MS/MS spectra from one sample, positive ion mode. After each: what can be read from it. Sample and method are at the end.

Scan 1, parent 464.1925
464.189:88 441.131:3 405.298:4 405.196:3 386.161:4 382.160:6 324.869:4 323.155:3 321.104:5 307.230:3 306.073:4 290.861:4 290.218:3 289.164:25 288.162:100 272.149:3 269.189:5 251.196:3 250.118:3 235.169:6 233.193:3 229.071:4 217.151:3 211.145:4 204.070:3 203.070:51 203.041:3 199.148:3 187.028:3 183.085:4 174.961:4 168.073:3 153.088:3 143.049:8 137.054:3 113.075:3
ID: Ion formula C23H30NO9+; adduct and structure open. It comes off at 3.0 min.

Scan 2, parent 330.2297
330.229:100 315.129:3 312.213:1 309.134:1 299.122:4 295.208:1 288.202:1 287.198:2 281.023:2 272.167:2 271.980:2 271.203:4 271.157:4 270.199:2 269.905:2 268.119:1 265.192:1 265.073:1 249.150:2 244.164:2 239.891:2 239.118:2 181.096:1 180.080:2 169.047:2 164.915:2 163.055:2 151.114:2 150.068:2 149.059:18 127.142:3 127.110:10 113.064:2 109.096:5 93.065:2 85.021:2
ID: Ion formula C17H32NO5+; adduct and structure open. A better scan would help confirm this. It comes off at 3.0 min.

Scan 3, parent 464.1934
464.194:100[C23H30NO9+ (precursor)] 462.314:9 461.224:8 448.176:6 440.169:6 430.297:6 407.143:6 389.160:7[C21H25O7+ (loss of C2H5NO2)] 367.102:8[C17H19O9+ (loss of C6H11N)] 353.052:7 342.175:8 339.156:10[C21H23O4+] 300.207:7 289.225:9 289.171:33 288.164:74 288.126:34 287.125:69[C17H19O4+] 286.925:8 269.175:6[C15H25O4+] 267.126:9 256.193:7 239.101:5 233.153:13[C15H21O2+] 233.115:10[C14H17O3+] 231.140:6 227.112:8[C8H19O7+] 224.088:7 217.044:7 204.073:9 203.072:22 201.055:8[C12H9O3+] 199.023:21[C8H7O6+] 175.021:10[C6H7O6+] 159.113:8 81.056:7
ID: Ion C23H30NO9+, likely [M+H]+ of C23H29NO9; structure open. Likely class: Organooxygen compounds. A better scan would help confirm this. Confidence 0.90. It comes off at 3.0 min.
Structure candidates for C23H29NO9 [M+H]+, most likely first: COc1cc(C=CC=CC(=O)N2CCCCC2)ccc1OC1OC(C(=O)O)C(O)C(O)C1O (in silico) (18%) | other (82%)

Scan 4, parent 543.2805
525.265:5[C27H41O10+ (loss of H2O)] 508.272:3 507.248:5 490.248:5 489.244:6[C27H37O8+ (loss of 3 H2O)] 367.247:4[C21H35O5+] 366.242:8 365.233:23[C21H33O5+] 350.246:4 349.239:20[C21H33O4+] 348.232:4 347.223:27[C21H31O4+] 332.233:20 331.228:100[C21H31O3+] 330.217:5 329.214:14 317.216:3 314.219:7 313.217:12[C21H29O2+] 311.198:5 301.213:2 299.197:3 295.205:6[C21H27O+] 289.213:8[C19H29O2+] 288.207:3 283.206:7[C20H27O+] 272.208:7 271.206:32[C19H27O+] 269.193:2 253.192:6[C19H25+] 231.122:2 191.146:2 159.026:7 141.016:8 131.033:3
ID: Ion C27H43O11+, likely [M+H]+ of C27H42O11; structure open. Likely class: Steroids and steroid derivatives. Confidence 0.87. It comes off at 3.0 min.
Structure candidates for C27H42O11 [M+H]+, most likely first: CC12CCC(OC3OC(C(=O)O)C(O)C(O)C3O)CC1CCC1C2C(=O)CC2(C)C1CCC2(O)C(O)CO (15%) | Cortolone-3-glucuronide, CC12CC(OC3OC(C(=O)O)C(O)C(O)C3O)CCC1CCC1C2C(=O)CC2(C)C1CCC2(O)C(O)CO (10%) | CC12CCC(O)CC1CCC1C2C(O)CC2(C)C1CCC2(O)C(=O)COC1OC(C(=O)O)C(O)C(O)C1O (4%) | other (71%)

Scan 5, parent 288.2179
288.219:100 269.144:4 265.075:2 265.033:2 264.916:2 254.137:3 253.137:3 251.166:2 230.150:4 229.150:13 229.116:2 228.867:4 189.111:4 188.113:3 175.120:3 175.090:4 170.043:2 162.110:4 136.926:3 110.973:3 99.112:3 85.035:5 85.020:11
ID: Ion formula C15H30NO4+; adduct and structure open. A better scan would help confirm this. It comes off at 3.0 min.

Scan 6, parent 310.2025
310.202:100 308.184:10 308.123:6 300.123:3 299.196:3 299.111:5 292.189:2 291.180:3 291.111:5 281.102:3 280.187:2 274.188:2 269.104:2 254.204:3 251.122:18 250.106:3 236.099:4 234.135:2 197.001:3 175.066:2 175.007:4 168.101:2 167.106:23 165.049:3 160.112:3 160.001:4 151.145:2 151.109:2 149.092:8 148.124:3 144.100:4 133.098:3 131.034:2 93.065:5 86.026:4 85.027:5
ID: Ion formula probably C17H28NO4+. It comes off at 3.0 min.

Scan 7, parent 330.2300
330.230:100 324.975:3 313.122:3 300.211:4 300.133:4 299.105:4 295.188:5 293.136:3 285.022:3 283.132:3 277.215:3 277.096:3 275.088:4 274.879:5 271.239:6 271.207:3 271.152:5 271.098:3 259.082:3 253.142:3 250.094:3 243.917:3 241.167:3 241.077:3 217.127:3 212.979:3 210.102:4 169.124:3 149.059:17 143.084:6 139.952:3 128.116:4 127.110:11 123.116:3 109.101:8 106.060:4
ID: Ion formula C17H32NO5+; adduct and structure open. A better scan would help confirm this. It comes off at 3.0 min.

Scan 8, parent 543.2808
526.269:12 509.162:9 508.153:10 507.277:15 489.248:16[C27H37O8+ (loss of 3 H2O)] 487.241:12 461.003:11 432.137:15 419.267:9 390.957:9 369.134:10[C14H25O11+] 365.234:41[C21H33O5+] 350.248:12 349.241:25 348.222:10 347.222:66[C21H31O4+] 332.232:42 331.228:100[C21H31O3+] 330.207:8 329.212:28[C21H29O3+] 318.220:11 313.217:34[C21H29O2+] 309.079:9[C11H17O10+] 295.209:22[C14H31O6+] 275.179:8[C21H23+] 271.206:36[C19H27O+] 269.189:20[C19H25O+] 255.208:10[C19H27+] 249.146:11[C15H21O3+] 225.165:8[C17H21+] 219.051:14[C8H11O7+] 213.102:8 179.078:9 159.027:12[C6H7O5+] 146.105:9 141.019:20[C6H5O4+]
ID: Ion formula probably C27H43O11+. Confidence 0.56. It comes off at 3.0 min.
Structure candidates for C27H42O11 [M+H]+, most likely first: Cortolone-3-glucuronide, CC12CC(OC3OC(C(=O)O)C(O)C(O)C3O)CCC1CCC1C2C(=O)CC2(C)C1CCC2(O)C(O)CO (32%) | CC12CCC(OC3OC(C(=O)O)C(O)C(O)C3O)CC1CCC1C2C(O)CC2(C)C1CCC2(O)C(=O)CO (3%) | other (65%)

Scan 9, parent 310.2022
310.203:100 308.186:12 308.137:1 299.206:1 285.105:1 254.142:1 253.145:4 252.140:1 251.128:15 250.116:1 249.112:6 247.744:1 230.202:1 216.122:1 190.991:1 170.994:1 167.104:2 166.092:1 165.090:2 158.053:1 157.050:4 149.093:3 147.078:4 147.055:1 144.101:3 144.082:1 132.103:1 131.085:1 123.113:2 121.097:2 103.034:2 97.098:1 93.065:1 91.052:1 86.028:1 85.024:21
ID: Ion formula C17H28NO4+; adduct and structure open. It comes off at 3.0 min.

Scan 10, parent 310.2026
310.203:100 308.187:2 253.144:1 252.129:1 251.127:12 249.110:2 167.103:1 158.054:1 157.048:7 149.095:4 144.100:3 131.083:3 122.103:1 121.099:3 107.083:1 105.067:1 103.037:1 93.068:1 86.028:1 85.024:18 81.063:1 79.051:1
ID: Ion formula C17H28NO4+; adduct and structure open. It comes off at 3.0 min.

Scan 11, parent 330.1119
330.112:100[C16H17ClN5O+ (precursor)] 313.085:1[C16H14ClN4O+ (loss of NH3)] 296.145:2 295.142:13 294.134:2[C16H16N5O+ (loss of HCl)] 289.083:2[C14H14ClN4O+ (loss of C2H3N)] 262.074:1[C13H13ClN3O+ (loss of C3H4N2)] 254.113:1 253.107:2[C14H13N4O+ (loss of C2H4ClN)] 250.052:1 249.064:1 248.057:2[C12H11ClN3O+ (loss of C4H6N2)] 213.089:1
ID: Ion formula probably C16H17ClN5O+. Confidence 0.63. It comes off at 3.0 min.

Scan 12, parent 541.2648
366.239:18 365.233:58[C21H33O5+] 349.235:3 348.225:25 347.223:100[C21H31O4+] 335.221:3 330.216:12 329.213:47 312.208:4 311.200:7[C21H27O2+] 299.203:7 294.194:2 293.193:4[C14H29O6+] 289.214:2 283.207:3 271.207:4 269.186:4[C19H25O+] 265.198:3 253.193:4 225.169:3 149.134:3
ID: [M+H]+ of C27H40O11; a weak lead is CC12CCC(OC3OC(C(=O)O)C(O)C(O)C3O)CC1CCC1C2C(=O)CC2(C)C1CCC2(O)C(=O)CO or something close to it. Confidence 0.50. It comes off at 3.0 min.
Structure candidates for C27H40O11 [M+H]+, most likely first: CC12CCC(OC3OC(C(=O)O)C(O)C(O)C3O)CC1CCC1C2C(=O)CC2(C)C1CCC2(O)C(=O)CO (39%) | CC12CCC(O)CC1CCC1C2C(=O)CC2(C)C1CCC2(O)C(=O)COC1OC(C(=O)O)C(O)C(O)C1O (25%) | other (36%)

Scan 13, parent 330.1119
330.112:100[C16H17ClN5O+ (precursor)] 308.121:1 296.145:1 295.142:9 294.135:1[C16H16N5O+ (loss of HCl)] 289.084:1[C14H14ClN4O+ (loss of C2H3N)] 254.115:1 253.109:1[C14H13N4O+ (loss of C2H4ClN)] 248.058:1[C12H11ClN3O+ (loss of C4H6N2)] 213.088:1 149.058:1[C4H10ClN4+]
ID: Ion formula probably C16H17ClN5O+. Confidence 0.63. It comes off at 3.1 min.

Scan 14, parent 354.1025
354.101:100[C16H20NO6S+ (precursor)] 276.150:4 275.147:14 274.145:78[C16H20NO3+ (loss of SO3)] 273.136:3 269.011:3[C11H9O6S+ (loss of C5H11N)] 190.061:3 189.055:23[C11H9O3+] 171.041:2 161.053:2 150.085:2 147.040:2 84.076:2
ID: Ion formula probably C16H20NO6S+. The call may need more than this one scan. Confidence 0.57. It comes off at 3.1 min.

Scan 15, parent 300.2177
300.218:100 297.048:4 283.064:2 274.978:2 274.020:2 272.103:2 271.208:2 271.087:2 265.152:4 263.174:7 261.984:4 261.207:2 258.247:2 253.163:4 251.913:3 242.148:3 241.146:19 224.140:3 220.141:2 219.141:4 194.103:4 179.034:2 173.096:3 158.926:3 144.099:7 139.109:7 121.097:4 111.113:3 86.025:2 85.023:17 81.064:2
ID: Ion formula probably C16H30NO4+. It comes off at 3.1 min.

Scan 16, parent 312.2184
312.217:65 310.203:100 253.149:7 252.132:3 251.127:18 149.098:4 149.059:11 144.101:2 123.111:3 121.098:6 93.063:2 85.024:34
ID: Ion formula C17H30NO4+; adduct and structure open. It comes off at 3.1 min.

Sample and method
Organism: Homo sapiens
MS platform: maXis
Study design: Pilot drug metabolism study in healthy human volunteers who received drugs used for CYP phenotype measurement. Urine, fecal and skin samples were collected and analysed by LC-MS, with blood samples at timed points after dosing.
Material: urine
Clinical group: healthy
Project: DrugMetabolism
Keywords: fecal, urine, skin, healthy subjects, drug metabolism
